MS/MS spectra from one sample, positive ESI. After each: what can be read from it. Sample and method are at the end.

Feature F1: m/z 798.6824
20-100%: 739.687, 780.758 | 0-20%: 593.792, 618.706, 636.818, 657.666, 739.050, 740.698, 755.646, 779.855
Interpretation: Tentative composition C47H92NO8+. This scan alone may not settle the call. RT 1451 s.

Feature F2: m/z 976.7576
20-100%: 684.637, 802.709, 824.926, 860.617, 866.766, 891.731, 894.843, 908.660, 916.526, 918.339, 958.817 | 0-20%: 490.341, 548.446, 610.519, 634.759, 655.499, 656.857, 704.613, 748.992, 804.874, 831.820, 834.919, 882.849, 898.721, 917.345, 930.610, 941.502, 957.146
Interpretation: Tentative composition C54H104NO13+. The selected precursor is its M+2 isotope peak. RT 1454 s.

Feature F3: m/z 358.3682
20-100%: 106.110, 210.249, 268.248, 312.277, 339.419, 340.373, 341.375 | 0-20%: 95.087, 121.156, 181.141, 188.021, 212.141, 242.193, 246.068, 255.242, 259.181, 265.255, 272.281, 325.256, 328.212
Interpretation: Tentative composition C22H48NO2+. RT 1455 s.

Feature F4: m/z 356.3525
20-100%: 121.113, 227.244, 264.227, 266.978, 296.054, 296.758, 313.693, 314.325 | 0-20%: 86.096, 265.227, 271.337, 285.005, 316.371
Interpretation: Composition C22H46NO2+; not identified further. Much of the strong signal is not assigned to this ion. RT 1457 s.

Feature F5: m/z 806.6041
20-100%: 120.966, 164.008 [C2H8NNaO4P+], 307.300 [C21H39O+], 495.285 [C25H45NaO6P+], 643.602, 665.585 [C43H78NaO3+], 763.561 [C43H81NaO7P+ (C2H5N lost)], 806.594 | 0-20%: 93.070 [C7H9+], 95.086 [C7H11+], 97.065 [C6H9O+], 97.101 [C7H13+], 107.086 [C8H11+], 109.101 [C8H13+], 111.117, 121.101 [C9H13+], 123.117 [C9H15+], 135.117 [C10H15+], 145.998 [C2H6NNaO3P+], 149.133, 167.980, 176.993 [C3H7NaO5P+], 184.074, 185.077, 262.253 [C18H32N+], 414.275 [C20H42NNaO4P+], 445.268 [C21H43NaO6P+], 683.595 [C43H80NaO4+]
Interpretation: Tentative composition C45H86NNaO7P+. RT 1457 s.

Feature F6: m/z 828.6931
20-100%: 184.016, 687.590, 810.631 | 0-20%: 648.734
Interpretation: Tentative composition C48H94NO9+. This scan alone may not settle the call. Much of the strong signal is not assigned to this ion. RT 1462 s.

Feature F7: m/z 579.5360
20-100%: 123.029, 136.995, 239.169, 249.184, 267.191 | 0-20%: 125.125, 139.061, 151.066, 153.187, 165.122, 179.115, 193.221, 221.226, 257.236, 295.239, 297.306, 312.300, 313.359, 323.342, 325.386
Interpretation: Composition C37H71O4+; not identified further. This scan alone may not settle the call. Much of the strong signal is not assigned to this ion. RT 1462 s.

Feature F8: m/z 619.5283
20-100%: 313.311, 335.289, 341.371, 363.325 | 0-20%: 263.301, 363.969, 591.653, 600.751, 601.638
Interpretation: Tentative composition C37H72NaO5+. Another ion of the same compound would help confirm this. RT 1464 s.

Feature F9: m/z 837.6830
20-100%: 654.618, 778.610 [C44H86NNaO6P+ (C3H9N lost)] | 0-20%: 146.982 [C2H5NaO4P+], 614.625, 632.636, 837.684 [precursor]
Interpretation: Probably SM 42:1;O2, C47H95N2O6P, as [M+Na]+. RT 1465 s.

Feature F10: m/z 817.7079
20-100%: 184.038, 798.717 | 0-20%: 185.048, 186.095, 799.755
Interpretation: Tentative composition C47H96N2O6P+. The selected precursor is its M+2 isotope peak. RT 1465 s.

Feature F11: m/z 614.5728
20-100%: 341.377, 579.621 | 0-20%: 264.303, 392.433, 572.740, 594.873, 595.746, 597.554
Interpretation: Tentative composition C37H76NO5+. RT 1465 s.

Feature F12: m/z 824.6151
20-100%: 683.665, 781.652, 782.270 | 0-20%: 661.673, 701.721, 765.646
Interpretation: Composition C45H88NNaO8P+; not identified further. This scan alone may not settle the call. Much of the strong signal is not assigned to this ion. RT 1471 s.

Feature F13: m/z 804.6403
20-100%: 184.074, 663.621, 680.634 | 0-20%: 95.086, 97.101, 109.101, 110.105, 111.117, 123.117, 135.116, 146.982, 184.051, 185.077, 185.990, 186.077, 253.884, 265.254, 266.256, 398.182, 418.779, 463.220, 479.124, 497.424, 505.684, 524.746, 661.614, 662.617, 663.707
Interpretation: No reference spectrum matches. Formula: undetermined. Losses from the precursor: C2H8NO4P to 663.621. Small ions: 95.086 C7H11+. RT 1472 s.

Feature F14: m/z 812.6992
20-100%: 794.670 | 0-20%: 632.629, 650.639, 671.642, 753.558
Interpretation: Tentative composition C48H94NO8+. This scan alone may not settle the call. RT 1473 s.

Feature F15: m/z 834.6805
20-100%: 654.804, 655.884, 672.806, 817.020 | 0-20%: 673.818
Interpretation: Composition C48H93NNaO8+; not identified further. Another ion of the same compound would help confirm this. RT 1474 s.

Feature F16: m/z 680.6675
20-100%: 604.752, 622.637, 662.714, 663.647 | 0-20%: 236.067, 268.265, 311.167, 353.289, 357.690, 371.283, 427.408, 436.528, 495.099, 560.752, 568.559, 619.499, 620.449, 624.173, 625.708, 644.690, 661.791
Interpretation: Reads as inorganic or metal-containing ion. RT 1480 s.

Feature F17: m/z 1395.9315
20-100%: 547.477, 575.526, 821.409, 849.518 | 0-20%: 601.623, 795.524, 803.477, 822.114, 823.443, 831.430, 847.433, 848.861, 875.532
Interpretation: Tentative composition C75H138NaO17P2+. This scan alone may not settle the call. Much of the strong signal is not assigned to this ion. RT 1481 s.

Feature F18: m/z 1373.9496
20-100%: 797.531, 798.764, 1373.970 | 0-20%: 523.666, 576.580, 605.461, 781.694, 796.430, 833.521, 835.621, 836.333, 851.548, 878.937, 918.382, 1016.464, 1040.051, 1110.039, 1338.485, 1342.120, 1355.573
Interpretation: Tentative composition C75H139O17P2+. Another ion of the same compound would help confirm this. RT 1483 s.

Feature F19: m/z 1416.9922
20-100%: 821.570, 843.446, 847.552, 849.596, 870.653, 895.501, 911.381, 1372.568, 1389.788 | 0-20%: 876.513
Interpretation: Tentative composition C77H144NO17P2+. This scan alone may not settle the call. Much of the strong signal is not assigned to this ion. RT 1484 s.

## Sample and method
Sample origin: Homo sapiens
Acquired on: LTQ Orbitrap Velos
Preparation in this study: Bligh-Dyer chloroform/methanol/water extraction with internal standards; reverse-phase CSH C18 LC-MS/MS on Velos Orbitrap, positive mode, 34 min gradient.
Time: 48 h
Material: cells
Strain: HEK293T
Project: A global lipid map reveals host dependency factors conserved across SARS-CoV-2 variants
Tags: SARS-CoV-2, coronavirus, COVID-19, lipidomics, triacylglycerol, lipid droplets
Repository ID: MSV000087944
